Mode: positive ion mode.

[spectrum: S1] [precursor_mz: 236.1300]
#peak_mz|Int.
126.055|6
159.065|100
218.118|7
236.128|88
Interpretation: Best ion formula, uncertain: C13H18NO3+. Eluted at 1.0 min.

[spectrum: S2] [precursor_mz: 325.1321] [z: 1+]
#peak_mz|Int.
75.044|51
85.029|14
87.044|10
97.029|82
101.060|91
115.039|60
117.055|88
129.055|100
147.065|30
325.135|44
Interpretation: Candidate ion formulas, none certain: C13H25O7S+ (score 0.65, explains 89%). Top candidate: [M+H]+ of C13H24O7S. If C13H25O7S+: main product ions: 147.065 C6H11O4+, 129.055 C6H9O3+, 117.055 C5H9O3+, 115.039 C5H7O3+, 101.060 C5H9O2+, 97.029 C5H5O2+, 87.044 C4H7O2+, 85.029 C4H5O2+, 75.044 C3H7O2+. Eluted at 0.9 min.

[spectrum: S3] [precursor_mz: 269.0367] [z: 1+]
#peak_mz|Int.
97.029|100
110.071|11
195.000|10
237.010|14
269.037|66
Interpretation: Neutral losses: CH4O to 237.010. Candidate ion formulas, none certain: C16H10ClO2+ (score 0.25, explains 53%). Eluted at 0.9 min.

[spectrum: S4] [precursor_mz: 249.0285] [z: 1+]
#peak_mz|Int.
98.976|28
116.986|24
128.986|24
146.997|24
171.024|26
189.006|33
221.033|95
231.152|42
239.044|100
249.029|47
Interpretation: Reads as calcium adduct ion (CaC7H13O7+). Eluted at 0.9 min.

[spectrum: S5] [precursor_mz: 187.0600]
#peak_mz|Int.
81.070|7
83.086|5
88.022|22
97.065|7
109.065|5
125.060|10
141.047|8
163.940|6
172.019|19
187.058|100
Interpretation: By mass alone: 125.060 C7H9O2+, 109.065 C7H9O+, 97.065 C6H9O+, 83.086 C6H11+, 81.070 C6H9+. Eluted at 0.9 min.

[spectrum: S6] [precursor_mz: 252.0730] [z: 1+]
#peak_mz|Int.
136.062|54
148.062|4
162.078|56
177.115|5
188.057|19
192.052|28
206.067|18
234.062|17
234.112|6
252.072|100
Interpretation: [M+H]+ of C9H9N5O4, probably 2-(9H-purin-6-ylamino)butanedioic acid, O=C(O)CC(Nc1ncnc2[nH]cnc12)C(=O)O. Eluted at 0.9 min.
Assigned peaks: 136.062 C5H6N5+ protonated adenine; 148.062 C6H6N5+; 162.078 C7H8N5+ (loss of C2H2O4); 188.057 C8H6N5O+ (loss of CH2O2 + H2O); 192.052 C7H6N5O2+ (loss of C2H4O2); 206.067 C8H8N5O2+ (loss of CH2O2); 234.062 C9H8N5O3+ (loss of H2O); 252.072 precursor
Candidates for C9H9N5O4 [M+H]+, with the chance of each: 2-(9H-purin-6-ylamino)butanedioic acid, O=C(O)CC(Nc1ncnc2[nH]cnc12)C(=O)O: 0.72; not listed: 0.28

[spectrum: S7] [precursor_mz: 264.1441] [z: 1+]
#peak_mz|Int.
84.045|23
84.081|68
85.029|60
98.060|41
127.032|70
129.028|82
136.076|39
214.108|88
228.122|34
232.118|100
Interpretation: C11H22NO6+; most likely C11H21NO6 as [M+H]+. No structure assigned. A better scan would help confirm this. Eluted at 0.8 min.
Assigned peaks: 84.045 C4H6NO+; 84.081 C5H10N+; 85.029 C4H5O2+; 98.060 C5H8NO+; 136.076 C8H10NO+; 214.108 C10H16NO4+ (loss of CH6O2); 232.118 C10H18NO5+ (loss of CH4O)

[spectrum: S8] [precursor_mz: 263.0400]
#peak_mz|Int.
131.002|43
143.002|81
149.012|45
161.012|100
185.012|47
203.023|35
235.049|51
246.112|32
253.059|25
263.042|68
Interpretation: Unknown. Eluted at 0.9 min.

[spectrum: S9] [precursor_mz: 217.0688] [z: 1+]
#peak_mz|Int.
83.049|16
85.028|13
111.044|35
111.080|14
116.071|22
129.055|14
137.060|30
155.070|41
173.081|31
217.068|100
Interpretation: By mass alone: 111.080 C7H11O+, 111.044 C6H7O2+, 85.028 C4H5O2+. Eluted at 0.9 min.

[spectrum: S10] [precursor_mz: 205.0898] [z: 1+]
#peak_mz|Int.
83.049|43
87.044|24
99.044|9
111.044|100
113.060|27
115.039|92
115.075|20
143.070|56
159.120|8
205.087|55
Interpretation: Candidate ion formulas, none certain: C9H17O3S+ (score 0.72, explains 82%). If C9H17O3S+: peaks explained: 143.070 C7H11O3+, 115.075 C6H11O2+, 115.039 C5H7O3+, 113.060 C6H9O2+, 111.044 C6H7O2+, 99.044 C5H7O2+, 87.044 C4H7O2+, 83.049 C5H7O+. Eluted at 1.0 min.

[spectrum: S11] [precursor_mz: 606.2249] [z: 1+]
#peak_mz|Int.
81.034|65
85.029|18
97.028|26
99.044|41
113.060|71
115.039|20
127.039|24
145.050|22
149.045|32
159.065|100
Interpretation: C22H40NO18+; most likely C22H36O18 as [M+NH4]+. No structure assigned. Eluted at 1.0 min.
Assigned peaks: 81.034 C5H5O+; 85.029 C4H5O2+; 97.028 C5H5O2+; 99.044 C5H7O2+; 113.060 C6H9O2+; 115.039 C5H7O3+; 127.039 C6H7O3+; 145.050 C6H9O4+; 149.045 C5H9O5+; 159.065 C7H11O4+

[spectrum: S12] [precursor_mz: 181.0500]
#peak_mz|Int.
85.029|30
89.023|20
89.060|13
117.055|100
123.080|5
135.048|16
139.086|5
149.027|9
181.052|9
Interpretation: Candidate ion formulas, none certain: C9H9O4+ (score 0.92, explains 56%). If C9H9O4+: assigned ions: 89.023 C3H5O3+, 85.029 C4H5O2+. Eluted at 0.9 min.

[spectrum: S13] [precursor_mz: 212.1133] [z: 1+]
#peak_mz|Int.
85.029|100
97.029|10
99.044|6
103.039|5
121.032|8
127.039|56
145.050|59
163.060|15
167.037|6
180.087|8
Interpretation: Tentatively Methyl beta-galactoside, COC1OC(CO)C(O)C(O)C1O or a related isomer (C7H14O6, [M+NH4]+). Eluted at 0.8 min.
Assigned peaks: 85.029 C4H5O2+; 97.029 C5H5O2+; 99.044 C5H7O2+; 103.039 C4H7O3+; 127.039 C6H7O3+ (loss of CH11NO3); 145.050 C6H9O4+ (loss of CH9NO2); 163.060 C6H11O5+ (loss of CH7NO); 180.087 C6H14NO5+ (loss of CH4O)
Candidates for C7H14O6 [M+NH4]+, with the chance of each: Methyl beta-galactoside, COC1OC(CO)C(O)C(O)C1O: 0.50; 1-(5-hydroxy-4-methoxy-1,3-dioxan-2-yl)ethane-1,2-diol, COC1OC(C(O)CO)OCC1O: 0.11; not listed: 0.39

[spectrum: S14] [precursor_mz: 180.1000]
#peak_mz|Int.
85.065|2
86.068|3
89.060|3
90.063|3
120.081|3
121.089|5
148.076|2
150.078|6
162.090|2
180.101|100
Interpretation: C10H14NO2+; most likely C10H13NO2 as [M+H]+. No structure assigned. Eluted at 1.0 min.
Assigned peaks: 85.065 C5H9O+ (loss of C5H5NO); 120.081 C8H10N+ (loss of C2H4O2); 121.089 C8H11N+•; 148.076 C9H10NO+ (loss of CH4O); 180.101 precursor

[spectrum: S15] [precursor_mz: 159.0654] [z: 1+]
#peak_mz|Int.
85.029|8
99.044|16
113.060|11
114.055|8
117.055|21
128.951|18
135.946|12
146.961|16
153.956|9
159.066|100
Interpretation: Composition C7H11O4+; not identified further. May be an in-source fragment. Eluted at 0.8 min.

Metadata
Source given for the study: environmental samples
Instrument: Q Exactive
Preparation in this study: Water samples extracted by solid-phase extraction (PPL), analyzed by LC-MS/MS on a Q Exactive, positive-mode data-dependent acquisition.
Setting: coral reef, Moorea
Extract: solid-phase extraction (PPL)
Material: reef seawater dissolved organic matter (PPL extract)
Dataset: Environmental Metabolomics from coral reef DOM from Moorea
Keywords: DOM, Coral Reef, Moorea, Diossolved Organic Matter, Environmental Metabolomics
